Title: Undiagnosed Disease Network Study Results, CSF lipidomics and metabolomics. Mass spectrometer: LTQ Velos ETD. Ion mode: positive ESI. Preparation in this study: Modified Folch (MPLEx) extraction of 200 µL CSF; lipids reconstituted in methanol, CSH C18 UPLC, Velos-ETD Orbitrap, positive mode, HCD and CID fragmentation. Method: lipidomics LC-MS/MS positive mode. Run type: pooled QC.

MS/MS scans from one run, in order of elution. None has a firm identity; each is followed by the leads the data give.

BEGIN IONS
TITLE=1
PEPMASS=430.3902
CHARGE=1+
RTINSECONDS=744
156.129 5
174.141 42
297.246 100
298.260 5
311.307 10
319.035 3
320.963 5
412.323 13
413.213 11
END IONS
Ion formula C25H52NO4+; adduct and structure open. This scan alone may not settle the call.

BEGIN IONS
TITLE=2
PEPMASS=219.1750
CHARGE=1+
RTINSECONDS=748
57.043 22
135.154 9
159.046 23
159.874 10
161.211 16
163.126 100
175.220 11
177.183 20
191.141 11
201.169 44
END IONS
Best ion formula, uncertain: C15H23O+. This scan alone may not settle the call.

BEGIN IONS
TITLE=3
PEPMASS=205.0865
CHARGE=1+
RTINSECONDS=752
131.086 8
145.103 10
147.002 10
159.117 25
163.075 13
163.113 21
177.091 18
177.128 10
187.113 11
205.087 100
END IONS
Best ion formula, uncertain: C12H13O3+. This scan alone may not settle the call.

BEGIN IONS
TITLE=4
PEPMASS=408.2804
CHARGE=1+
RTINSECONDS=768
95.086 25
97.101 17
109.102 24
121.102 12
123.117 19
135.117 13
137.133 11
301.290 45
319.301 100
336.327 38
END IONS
Low-mass fragments fit 137.133 C10H17+, 135.117 C10H15+, 123.117 C9H15+, 121.102 C9H13+, 109.102 C8H13+, 97.101 C7H13+, 95.086 C7H11+. No formula scored well. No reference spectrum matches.

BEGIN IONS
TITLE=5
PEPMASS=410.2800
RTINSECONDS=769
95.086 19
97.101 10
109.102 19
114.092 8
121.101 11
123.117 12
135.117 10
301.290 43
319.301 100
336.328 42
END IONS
Low-mass fragments fit 135.117 C10H15+, 123.117 C9H15+, 121.101 C9H13+, 114.092 C6H12NO+, 109.102 C8H13+, 97.101 C7H13+, 95.086 C7H11+. No formula scored well. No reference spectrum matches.

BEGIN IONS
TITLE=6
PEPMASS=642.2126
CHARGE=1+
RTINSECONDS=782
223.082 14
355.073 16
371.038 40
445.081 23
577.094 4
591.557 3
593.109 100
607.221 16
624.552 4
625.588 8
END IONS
Likely siloxane background ion. This scan alone may not settle the call.

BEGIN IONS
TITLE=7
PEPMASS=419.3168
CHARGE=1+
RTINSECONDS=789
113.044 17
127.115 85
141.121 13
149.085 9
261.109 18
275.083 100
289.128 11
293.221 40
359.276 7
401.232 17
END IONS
Best ion formula, uncertain: C26H43O4+. Some main peaks are unassigned, so the spectrum may be mixed.

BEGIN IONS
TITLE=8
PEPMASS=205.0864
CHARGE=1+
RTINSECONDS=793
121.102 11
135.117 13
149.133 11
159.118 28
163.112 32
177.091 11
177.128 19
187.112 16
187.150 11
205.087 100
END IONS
Best ion formula, uncertain: C12H13O3+. This scan alone may not settle the call.

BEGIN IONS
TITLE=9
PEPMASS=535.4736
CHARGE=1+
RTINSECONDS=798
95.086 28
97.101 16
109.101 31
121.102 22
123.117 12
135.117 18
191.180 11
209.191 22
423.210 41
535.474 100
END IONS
Ion formula C34H63O4+; adduct and structure open. Class: Glycerolipids.
Peak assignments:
  95.086: C7H11+
  97.101: C7H13+
  109.101: C8H13+
  121.102: C9H13+
  123.117: C9H15+
  135.117: C10H15+
  191.180: C14H23+
  209.191: C14H25O+
  535.474: C34H63O4+ precursor

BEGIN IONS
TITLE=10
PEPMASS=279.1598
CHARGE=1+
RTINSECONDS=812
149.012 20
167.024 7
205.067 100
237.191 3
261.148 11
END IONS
Ion formula C16H23O4+; adduct and structure open. This scan alone may not settle the call. Some main peaks are unassigned, so the spectrum may be mixed.

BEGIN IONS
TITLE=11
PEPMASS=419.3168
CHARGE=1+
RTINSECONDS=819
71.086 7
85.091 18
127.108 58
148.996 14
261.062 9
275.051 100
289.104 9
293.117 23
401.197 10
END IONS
Best ion formula, uncertain: C26H43O4+. This scan alone may not settle the call. Some main peaks are unassigned, so the spectrum may be mixed.

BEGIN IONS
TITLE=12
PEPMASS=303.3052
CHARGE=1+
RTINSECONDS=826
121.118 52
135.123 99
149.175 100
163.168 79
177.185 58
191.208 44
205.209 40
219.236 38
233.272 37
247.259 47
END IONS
Ion formula C22H39+; adduct and structure open. This scan alone may not settle the call.

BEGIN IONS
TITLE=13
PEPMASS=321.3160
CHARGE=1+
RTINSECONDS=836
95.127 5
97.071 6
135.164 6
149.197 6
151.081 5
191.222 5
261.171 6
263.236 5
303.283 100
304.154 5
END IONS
Ion formula C22H41O+; adduct and structure open. This scan alone may not settle the call. Some main peaks are unassigned, so the spectrum may be mixed.

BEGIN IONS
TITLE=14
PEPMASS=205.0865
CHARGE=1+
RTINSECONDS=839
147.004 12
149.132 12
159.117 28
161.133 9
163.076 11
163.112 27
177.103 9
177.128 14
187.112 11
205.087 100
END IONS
Best ion formula, uncertain: C12H13O3+. This scan alone may not settle the call.

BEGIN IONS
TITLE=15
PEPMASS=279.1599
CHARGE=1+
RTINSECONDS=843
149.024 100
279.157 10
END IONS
Ion C16H23O4+, likely [M+H]+ of C16H22O4; structure open.
Possible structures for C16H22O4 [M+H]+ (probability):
  Diisobutyl phthalate, CC(C)COC(=O)c1ccccc1C(=O)OCC(C)C (0.30)
  Dibutyl phthalate, CCCCOC(=O)c1ccccc1C(=O)OCCCC (0.07)
  Octyl hydrogen phthalate, CCCCCCCCOC(=O)c1ccccc1C(=O)O (0.05)
  not listed (0.58)
Peak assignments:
  149.024: C8H5O3+
  279.157: C16H23O4+ precursor

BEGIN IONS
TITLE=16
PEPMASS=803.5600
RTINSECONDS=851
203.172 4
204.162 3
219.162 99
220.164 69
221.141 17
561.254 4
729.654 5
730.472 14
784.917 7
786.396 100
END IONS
Best ion formula, uncertain: C48H73N4O6+. The selected precursor is its M+2 isotope peak.

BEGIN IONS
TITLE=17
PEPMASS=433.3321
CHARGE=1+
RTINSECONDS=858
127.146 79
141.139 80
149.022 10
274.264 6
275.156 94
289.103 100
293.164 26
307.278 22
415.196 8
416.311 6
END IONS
Best ion formula, uncertain: C27H45O4+. This scan alone may not settle the call. Some main peaks are unassigned, so the spectrum may be mixed.

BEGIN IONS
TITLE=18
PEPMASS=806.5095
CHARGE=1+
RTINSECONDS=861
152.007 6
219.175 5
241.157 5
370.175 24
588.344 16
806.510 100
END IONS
[M+Na]+ of C48H69N3O6; a weak lead is CC(C)Cc1cc(Cn2c(=O)n(Cc3cc(CC(C)C)c(O)c(C(C)(C)C)c3)c(=O)n(Cc3cc(CC(C)C)c(O)c(C(C)(C)C)c3)c2=O)cc(C(C)(C)C)c1O or something close to it. Class: Benzene and substituted derivatives.
Possible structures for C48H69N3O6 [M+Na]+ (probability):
  Irganox 3114, CC(C)(C)c1cc(Cn2c(=O)n(Cc3cc(C(C)(C)C)c(O)c(C(C)(C)C)c3)c(=O)n(Cc3cc(C(C)(C)C)c(O)c(C(C)(C)C)c3)c2=O)cc(C(C)(C)C)c1O (0.30)
  CC(C)Cc1cc(Cn2c(=O)n(Cc3cc(CC(C)C)c(O)c(C(C)(C)C)c3)c(=O)n(Cc3cc(CC(C)C)c(O)c(C(C)(C)C)c3)c2=O)cc(C(C)(C)C)c1O (0.03)
  not listed (0.67)
Peak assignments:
  152.007: C3H3N3NaO3+
  219.175: C15H23O+
  241.157: C15H22NaO+
  370.175: C18H25N3NaO4+
  806.510: C48H69N3NaO6+ precursor

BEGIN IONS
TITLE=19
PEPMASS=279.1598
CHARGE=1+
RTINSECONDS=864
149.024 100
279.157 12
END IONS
[M+H]+ of C16H22O4; a weak lead is Dibutyl phthalate, CCCCOC(=O)c1ccccc1C(=O)OCCCC or something close to it.
Possible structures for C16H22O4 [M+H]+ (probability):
  Dibutyl phthalate, CCCCOC(=O)c1ccccc1C(=O)OCCCC (0.51)
  Diisobutyl phthalate, CC(C)COC(=O)c1ccccc1C(=O)OCC(C)C (0.07)
  MEHP, CCCCC(CC)COC(=O)c1ccccc1C(=O)O (0.05)
  not listed (0.37)
Peak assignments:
  149.024: C8H5O3+
  279.157: C16H23O4+ precursor

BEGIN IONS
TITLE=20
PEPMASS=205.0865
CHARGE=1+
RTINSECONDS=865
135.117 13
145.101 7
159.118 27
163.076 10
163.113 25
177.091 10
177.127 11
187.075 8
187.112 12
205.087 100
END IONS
Best ion formula, uncertain: C12H13O3+. This scan alone may not settle the call.

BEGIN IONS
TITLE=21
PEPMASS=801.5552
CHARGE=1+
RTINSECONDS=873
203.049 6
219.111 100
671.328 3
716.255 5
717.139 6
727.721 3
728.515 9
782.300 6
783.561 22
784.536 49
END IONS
Ion C48H73N4O6+, likely [M+NH4]+ of C48H69N3O6; structure open. Another ion of the same compound would help confirm this.

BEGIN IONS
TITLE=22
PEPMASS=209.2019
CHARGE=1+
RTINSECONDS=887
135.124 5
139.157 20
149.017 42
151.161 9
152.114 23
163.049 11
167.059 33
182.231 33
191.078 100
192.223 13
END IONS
Likely siloxane background ion. This scan alone may not settle the call.

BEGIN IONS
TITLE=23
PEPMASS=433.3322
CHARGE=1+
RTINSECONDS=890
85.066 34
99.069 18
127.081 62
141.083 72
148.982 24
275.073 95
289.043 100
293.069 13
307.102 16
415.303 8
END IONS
Best ion formula, uncertain: C27H45O4+. This scan alone may not settle the call. Some main peaks are unassigned, so the spectrum may be mixed.

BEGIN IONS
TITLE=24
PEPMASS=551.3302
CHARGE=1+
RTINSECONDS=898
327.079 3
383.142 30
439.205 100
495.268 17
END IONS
[M+H]+ of C34H47O4P; best candidate, uncertain: bis(2,4-ditert-butylphenyl) phenyl phosphate, CC(C)(C)c1ccc(OP(=O)(Oc2ccccc2)Oc2ccc(C(C)(C)C)cc2C(C)(C)C)c(C(C)(C)C)c1.
Possible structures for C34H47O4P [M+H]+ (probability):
  bis(2,4-ditert-butylphenyl) phenyl phosphate, CC(C)(C)c1ccc(OP(=O)(Oc2ccccc2)Oc2ccc(C(C)(C)C)cc2C(C)(C)C)c(C(C)(C)C)c1 (0.55)
  not listed (0.45)
Peak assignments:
  383.142: C22H24O4P+
  439.205: C26H32O4P+
  495.268: C30H40O4P+

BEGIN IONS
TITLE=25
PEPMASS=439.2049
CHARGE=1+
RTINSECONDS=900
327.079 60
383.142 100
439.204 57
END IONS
Ion C26H32O4P+, likely [M+H]+ of C26H31O4P; structure open.
Possible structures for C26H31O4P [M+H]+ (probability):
  bis(4-tert-butylphenyl) phenyl phosphate, CC(C)(C)c1ccc(OP(=O)(Oc2ccccc2)Oc2ccc(C(C)(C)C)cc2)cc1 (0.30)
  bis(2-tert-butylphenyl) phenyl phosphate, CC(C)(C)c1ccccc1OP(=O)(Oc1ccccc1)Oc1ccccc1C(C)(C)C (0.12)
  (2,4-ditert-butylphenyl) diphenyl phosphate, CC(C)(C)c1ccc(OP(=O)(Oc2ccccc2)Oc2ccccc2)c(C(C)(C)C)c1 (0.03)
  not listed (0.55)
Peak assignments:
  327.079: C18H16O4P+
  383.142: C22H24O4P+
  439.204: C26H32O4P+ precursor

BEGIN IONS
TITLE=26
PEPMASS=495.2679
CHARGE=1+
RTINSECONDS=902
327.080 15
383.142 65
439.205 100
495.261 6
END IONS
[M+H]+ of C30H39O4P; best candidate, uncertain: tris(4-tert-butylphenyl) phosphate, CC(C)(C)c1ccc(OP(=O)(Oc2ccc(C(C)(C)C)cc2)Oc2ccc(C(C)(C)C)cc2)cc1.
Possible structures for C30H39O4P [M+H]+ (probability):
  tris(4-tert-butylphenyl) phosphate, CC(C)(C)c1ccc(OP(=O)(Oc2ccc(C(C)(C)C)cc2)Oc2ccc(C(C)(C)C)cc2)cc1 (0.53)
  Tris(tert-butylphenyl) phosphate, CC(C)(C)c1ccccc1OP(=O)(Oc1ccccc1C(C)(C)C)Oc1ccccc1C(C)(C)C (0.09)
  tris[4-(2-methylpropyl)phenyl] phosphate, CC(C)Cc1ccc(OP(=O)(Oc2ccc(CC(C)C)cc2)Oc2ccc(CC(C)C)cc2)cc1 (0.06)
  not listed (0.32)
Peak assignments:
  327.080: C18H16O4P+
  383.142: C22H24O4P+
  439.205: C26H32O4P+

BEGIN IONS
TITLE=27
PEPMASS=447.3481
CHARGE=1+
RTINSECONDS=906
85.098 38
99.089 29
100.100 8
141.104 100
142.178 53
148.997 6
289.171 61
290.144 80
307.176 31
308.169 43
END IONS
Best ion formula, uncertain: C28H47O4+. This scan alone may not settle the call. Some main peaks are unassigned, so the spectrum may be mixed.

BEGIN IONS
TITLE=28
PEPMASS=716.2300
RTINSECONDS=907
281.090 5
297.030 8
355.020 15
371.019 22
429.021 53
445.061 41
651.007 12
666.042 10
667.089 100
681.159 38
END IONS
Likely siloxane background ion. This scan alone may not settle the call.

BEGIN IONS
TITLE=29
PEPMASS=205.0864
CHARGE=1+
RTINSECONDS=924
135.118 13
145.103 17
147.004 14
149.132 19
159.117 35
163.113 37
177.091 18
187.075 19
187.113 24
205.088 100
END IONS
Best ion formula, uncertain: C12H13O3+.

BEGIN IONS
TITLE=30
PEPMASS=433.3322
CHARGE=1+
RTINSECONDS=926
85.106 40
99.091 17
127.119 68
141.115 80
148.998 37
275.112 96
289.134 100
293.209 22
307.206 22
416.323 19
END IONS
Best ion formula, uncertain: C27H45O4+. This scan alone may not settle the call. Some main peaks are unassigned, so the spectrum may be mixed.
